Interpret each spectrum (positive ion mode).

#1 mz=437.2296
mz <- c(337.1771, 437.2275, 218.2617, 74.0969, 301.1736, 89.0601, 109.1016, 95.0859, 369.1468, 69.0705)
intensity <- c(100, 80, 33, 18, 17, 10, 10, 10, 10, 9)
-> By mass alone: 109.1016 C8H13+, 95.0859 C7H11+, 89.0601 C4H9O2+, 74.0969 C4H12N+. Formula: undetermined. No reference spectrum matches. Eluted at 10.2 min.

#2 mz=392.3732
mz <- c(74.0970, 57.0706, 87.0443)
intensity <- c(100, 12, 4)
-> Tentative composition C22H50NO4+. Eluted at 10.5 min.
Peak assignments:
57.0706 C4H9+
87.0443 C4H7O2+

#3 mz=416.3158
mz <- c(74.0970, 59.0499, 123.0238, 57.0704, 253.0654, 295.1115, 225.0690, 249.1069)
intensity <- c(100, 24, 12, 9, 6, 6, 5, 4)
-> Tentative composition C26H42NO3+. Eluted at 10.0 min.
Peak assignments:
57.0704 C4H9+
59.0499 C3H7O+
74.0970 C4H12N+

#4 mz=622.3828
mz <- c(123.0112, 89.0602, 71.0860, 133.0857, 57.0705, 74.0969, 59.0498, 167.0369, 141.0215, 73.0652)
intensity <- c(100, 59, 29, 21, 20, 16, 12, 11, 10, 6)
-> Tentative composition C27H60NO12S+. The call may need more than this one scan. Eluted at 10.8 min.
Peak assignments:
57.0705 C4H9+
59.0498 C3H7O+
71.0860 C5H11+
73.0652 C4H9O+
89.0602 C4H9O2+
123.0112 C3H7O3S+
133.0857 C6H13O3+
141.0215 C3H9O4S+
167.0369 C5H11O4S+

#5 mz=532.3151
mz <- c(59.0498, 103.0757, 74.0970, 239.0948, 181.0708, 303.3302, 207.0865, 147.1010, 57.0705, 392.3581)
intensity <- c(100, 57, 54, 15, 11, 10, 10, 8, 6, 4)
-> By mass alone: 103.0757 C5H11O2+, 74.0970 C4H12N+. Formula: undetermined. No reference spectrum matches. Eluted at 10.8 min.

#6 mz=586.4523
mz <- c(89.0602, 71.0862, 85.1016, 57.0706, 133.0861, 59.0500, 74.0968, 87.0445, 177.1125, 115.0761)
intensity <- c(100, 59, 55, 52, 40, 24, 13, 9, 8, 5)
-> [M+NH4]+ of C29H60O10; a weak lead is CCCCCCCCCCCOCCOCCOCCOCCOCCOCCOCCOCCOCCO or something close to it. Class: Organooxygen compounds. Eluted at 10.1 min.
Peak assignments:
57.0706 C4H9+
59.0500 C3H7O+
71.0862 C5H11+
85.1016 C6H13+
87.0445 C4H7O2+
89.0602 C4H9O2+
115.0761 C6H11O2+
133.0861 C6H13O3+
177.1125 C8H17O4+
Ranked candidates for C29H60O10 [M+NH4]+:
CCCCCCCCCCCOCCOCCOCCOCCOCCOCCOCCOCCOCCO: 0.52
not listed: 0.48

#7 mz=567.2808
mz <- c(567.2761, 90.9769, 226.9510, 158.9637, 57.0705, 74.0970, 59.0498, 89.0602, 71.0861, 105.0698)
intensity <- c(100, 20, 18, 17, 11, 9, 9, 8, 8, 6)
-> By mass alone: 105.0698 C8H9+, 89.0602 C4H9O2+. Often a marker: 89.0602 (polyethylene glycol unit); isomers are possible. Formula: undetermined. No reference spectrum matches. Eluted at 10.5 min.

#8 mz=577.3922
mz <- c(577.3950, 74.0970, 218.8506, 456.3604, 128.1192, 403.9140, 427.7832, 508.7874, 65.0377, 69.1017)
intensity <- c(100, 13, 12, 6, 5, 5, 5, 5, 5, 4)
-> The ion is C28H58NaO10+. This ion alone may not settle the call. Eluted at 9.9 min.

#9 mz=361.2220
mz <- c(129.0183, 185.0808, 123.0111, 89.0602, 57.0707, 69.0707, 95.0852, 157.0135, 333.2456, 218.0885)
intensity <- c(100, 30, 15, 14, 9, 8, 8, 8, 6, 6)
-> [M+H]+ of C18H32O7, probably Tributyl citrate, CCCCOC(=O)CC(O)(CC(=O)OCCCC)C(=O)OCCCC. Eluted at 10.2 min.
Peak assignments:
57.0707 C4H9+ (piece *CCCC)
69.0707 C5H9+
89.0602 C4H9O2+
95.0852 C7H11+
129.0183 C5H5O4+
157.0135 C6H5O5+
185.0808 C9H13O4+
Ranked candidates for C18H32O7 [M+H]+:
Tributyl citrate, CCCCOC(=O)CC(O)(CC(=O)OCCCC)C(=O)OCCCC: 0.79
tris(2-methylpropyl) 2-hydroxypropane-1,2,3-tricarboxylate, CC(C)COC(=O)CC(O)(CC(=O)OCC(C)C)C(=O)OCC(C)C: 0.05
not listed: 0.16

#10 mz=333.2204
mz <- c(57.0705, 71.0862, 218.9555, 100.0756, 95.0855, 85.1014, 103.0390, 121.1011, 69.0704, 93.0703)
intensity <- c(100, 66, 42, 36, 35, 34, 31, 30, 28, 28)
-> By mass alone: 121.1011 C9H13+, 103.0390 C4H7O3+, 100.0756 C5H10NO+, 95.0855 C7H11+, 93.0703 C7H9+, 85.1014 C6H13+, 69.0704 C5H9+. Formula: undetermined. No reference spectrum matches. Eluted at 10.2 min.

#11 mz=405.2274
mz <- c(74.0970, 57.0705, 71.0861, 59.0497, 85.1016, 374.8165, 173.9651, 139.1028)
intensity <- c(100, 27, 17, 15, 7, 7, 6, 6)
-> By mass alone: 85.1016 C6H13+, 59.0497 C3H7O+. Formula: undetermined. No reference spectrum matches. Eluted at 11.1 min.

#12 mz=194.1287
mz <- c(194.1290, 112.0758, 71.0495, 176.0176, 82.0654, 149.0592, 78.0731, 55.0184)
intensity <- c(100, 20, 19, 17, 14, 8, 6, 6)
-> Likely formula C10H15N3O ([M+H]+, ion C10H16N3O+). Eluted at 14.9 min.
Peak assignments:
55.0184 C3H3O+
71.0495 C4H7O+
82.0654 C5H8N+
112.0758 C6H10NO+
194.1290 C10H16N3O+ precursor
Ranked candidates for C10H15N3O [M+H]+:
Sabcomeline, CON=C(C#N)C1CN2CCC1CC2: 0.17
3-[2-cyanoethyl(4-oxobutyl)amino]propanenitrile, N#CCCN(CCC#N)CCCC=O: 0.04
not listed: 0.79

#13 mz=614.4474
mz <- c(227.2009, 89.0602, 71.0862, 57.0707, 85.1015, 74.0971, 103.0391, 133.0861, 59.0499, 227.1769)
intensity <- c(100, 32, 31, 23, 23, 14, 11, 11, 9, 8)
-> [M+NH4]+ of C30H60O11; a weak lead is CCCCCCCCCCCC(=O)OCCOCCOCCOCCOCCOCCOCCOCCOCCO or something close to it. Class: Fatty Acyls. Eluted at 10.2 min.
Peak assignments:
57.0707 C4H9+
59.0499 C3H7O+
71.0862 C5H11+
85.1015 C6H13+
89.0602 C4H9O2+
103.0391 C4H7O3+
133.0861 C6H13O3+
227.2009 C14H27O2+
Ranked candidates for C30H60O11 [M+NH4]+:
CCCCCCCCCCCC(=O)OCCOCCOCCOCCOCCOCCOCCOCCOCCO: 0.65
not listed: 0.35

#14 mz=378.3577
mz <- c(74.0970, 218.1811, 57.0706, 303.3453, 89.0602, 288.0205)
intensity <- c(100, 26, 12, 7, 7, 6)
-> Tentative composition C21H48NO4+. Eluted at 10.2 min.
Peak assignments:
57.0706 C4H9+

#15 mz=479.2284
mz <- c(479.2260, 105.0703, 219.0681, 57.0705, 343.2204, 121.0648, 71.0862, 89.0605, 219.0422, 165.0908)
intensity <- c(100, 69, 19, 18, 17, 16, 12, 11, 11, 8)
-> By mass alone: 121.0648 C8H9O+, 105.0703 C8H9+. Formula: undetermined. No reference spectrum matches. Eluted at 10.5 min.

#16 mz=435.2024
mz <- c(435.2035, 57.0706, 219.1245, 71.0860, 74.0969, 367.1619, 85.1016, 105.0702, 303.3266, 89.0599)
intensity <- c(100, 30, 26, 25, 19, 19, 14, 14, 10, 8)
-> By mass alone: 105.0702 C8H9+, 89.0599 C4H9O2+, 85.1016 C6H13+, 74.0969 C4H12N+, 71.0860 C5H11+. Often a marker: 89.0599 (polyethylene glycol unit); isomers are possible. Formula: undetermined. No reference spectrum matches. Eluted at 10.6 min.

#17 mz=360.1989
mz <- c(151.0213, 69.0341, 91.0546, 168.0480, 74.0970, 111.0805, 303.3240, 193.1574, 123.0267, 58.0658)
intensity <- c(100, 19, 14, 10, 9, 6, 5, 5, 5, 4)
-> Candidate ion formulas, none certain: C21H30NO2S+ (score 0.77, explains 57%). Top candidate: [M+H]+ of C21H29NO2S. Assuming C21H30NO2S+: main product ions: 168.0480 C8H10NOS+, 151.0213 C8H7OS+, 123.0267 C7H7S+, 111.0805 C7H11O+, 91.0546 C7H7+, 74.0970 C4H12N+, 69.0341 C4H5O+, 58.0658 C3H8N+. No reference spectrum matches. Eluted at 9.9 min.

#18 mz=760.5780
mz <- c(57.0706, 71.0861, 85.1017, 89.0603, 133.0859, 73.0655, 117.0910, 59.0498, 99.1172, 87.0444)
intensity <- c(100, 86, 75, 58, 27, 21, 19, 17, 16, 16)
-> Likely formula C38H78O13 ([M+NH4]+, ion C38H82NO13+). Eluted at 10.4 min.
Peak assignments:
57.0706 C4H9+
59.0498 C3H7O+
71.0861 C5H11+
73.0655 C4H9O+
85.1017 C6H13+
87.0444 C4H7O2+
89.0603 C4H9O2+
99.1172 C7H15+
117.0910 C6H13O2+
133.0859 C6H13O3+
Ranked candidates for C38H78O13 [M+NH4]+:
CCCCCCCCCCOCC(C)OCC(C)OCC(C)OCC(C)OCCOCCOCCOCCOCCOCCOCCOCCO (in silico): 0.21
not listed: 0.79

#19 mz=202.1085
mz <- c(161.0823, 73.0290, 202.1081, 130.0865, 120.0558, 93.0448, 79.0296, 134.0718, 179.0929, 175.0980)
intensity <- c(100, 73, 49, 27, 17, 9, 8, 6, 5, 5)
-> The ion is C10H12N5+. This scan alone may not settle the call. Eluted at 11.1 min.
Peak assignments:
79.0296 C4H3N2+
93.0448 C5H5N2+
120.0558 C6H6N3+
134.0718 C7H8N3+
161.0823 C8H9N4+
175.0980 C9H11N4+
202.1081 C10H12N5+ precursor

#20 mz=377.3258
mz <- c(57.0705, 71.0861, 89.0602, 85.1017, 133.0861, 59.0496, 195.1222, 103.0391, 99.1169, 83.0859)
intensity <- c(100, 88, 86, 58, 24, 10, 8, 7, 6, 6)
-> [M+H]+ of C21H44O5; a weak lead is 2-[2-[2-(2-tridecoxyethoxy)ethoxy]ethoxy]ethanol, CCCCCCCCCCCCCOCCOCCOCCOCCO or something close to it. Eluted at 10.5 min.
Peak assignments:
57.0705 C4H9+
59.0496 C3H7O+
71.0861 C5H11+
83.0859 C6H11+
85.1017 C6H13+
99.1169 C7H15+
103.0391 C4H7O3+
195.1222 C8H19O5+
Ranked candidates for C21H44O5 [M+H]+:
2-[2-[2-(2-tridecoxyethoxy)ethoxy]ethoxy]ethanol, CCCCCCCCCCCCCOCCOCCOCCOCCO: 0.57
not listed: 0.43

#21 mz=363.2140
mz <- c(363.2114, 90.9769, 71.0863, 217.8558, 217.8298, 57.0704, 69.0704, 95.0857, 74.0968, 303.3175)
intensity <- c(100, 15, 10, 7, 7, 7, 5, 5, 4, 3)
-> By mass alone: 95.0857 C7H11+, 74.0968 C4H12N+, 69.0704 C5H9+, 57.0704 C4H9+. Formula: undetermined. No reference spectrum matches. Eluted at 10.1 min.

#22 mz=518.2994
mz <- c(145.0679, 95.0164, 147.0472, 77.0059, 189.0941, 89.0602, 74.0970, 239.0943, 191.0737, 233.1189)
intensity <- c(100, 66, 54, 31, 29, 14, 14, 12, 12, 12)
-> By mass alone: 89.0602 C4H9O2+, 74.0970 C4H12N+. Formula: undetermined. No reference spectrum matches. Eluted at 10.5 min.

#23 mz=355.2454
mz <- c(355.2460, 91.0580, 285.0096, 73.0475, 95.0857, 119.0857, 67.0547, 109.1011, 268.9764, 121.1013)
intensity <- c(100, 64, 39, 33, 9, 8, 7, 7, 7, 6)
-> Reads as siloxane background ion. Eluted at 10.2 min.

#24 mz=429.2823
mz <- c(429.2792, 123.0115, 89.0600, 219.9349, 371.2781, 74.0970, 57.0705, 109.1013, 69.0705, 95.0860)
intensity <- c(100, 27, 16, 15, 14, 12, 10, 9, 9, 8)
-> By mass alone: 109.1013 C8H13+, 95.0860 C7H11+, 89.0600 C4H9O2+, 74.0970 C4H12N+. Often a marker: 89.0600 (polyethylene glycol unit); isomers are possible. Formula: undetermined. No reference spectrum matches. Eluted at 10.1 min.

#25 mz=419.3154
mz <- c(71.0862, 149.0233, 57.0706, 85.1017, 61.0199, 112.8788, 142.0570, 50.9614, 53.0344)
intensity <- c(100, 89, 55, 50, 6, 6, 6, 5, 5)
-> By mass alone: 149.0233 C8H5O3+, 85.1017 C6H13+. Often a marker: 149.0233 (phthalate); isomers are possible. Formula: undetermined. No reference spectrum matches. Eluted at 15.8 min.

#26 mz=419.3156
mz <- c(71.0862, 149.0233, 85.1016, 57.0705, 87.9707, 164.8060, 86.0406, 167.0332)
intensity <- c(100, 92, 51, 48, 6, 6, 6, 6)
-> By mass alone: 149.0233 C8H5O3+, 85.1016 C6H13+. Often a marker: 149.0233 (phthalate); isomers are possible. Formula: undetermined. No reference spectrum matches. Eluted at 14.4 min.

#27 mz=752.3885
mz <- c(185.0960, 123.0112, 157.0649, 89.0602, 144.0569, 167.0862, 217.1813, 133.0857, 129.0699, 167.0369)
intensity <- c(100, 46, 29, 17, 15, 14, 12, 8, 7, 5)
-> By mass alone: 167.0862 C13H11+, 133.0857 C6H13O3+, 129.0699 C10H9+, 89.0602 C4H9O2+. Often a marker: 89.0602 (polyethylene glycol unit); isomers are possible. Formula: undetermined. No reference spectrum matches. Eluted at 10.3 min.

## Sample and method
Source given for the study: environmental samples
Mass spectrometer: Q Exactive HF
Preparation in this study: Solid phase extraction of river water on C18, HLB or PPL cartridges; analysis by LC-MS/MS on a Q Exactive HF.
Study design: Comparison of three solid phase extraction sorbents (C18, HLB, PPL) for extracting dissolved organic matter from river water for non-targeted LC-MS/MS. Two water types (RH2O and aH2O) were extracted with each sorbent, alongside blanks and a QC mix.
Sample: material: river water dissolved organic matter; extract: PPL solid phase extraction
Project: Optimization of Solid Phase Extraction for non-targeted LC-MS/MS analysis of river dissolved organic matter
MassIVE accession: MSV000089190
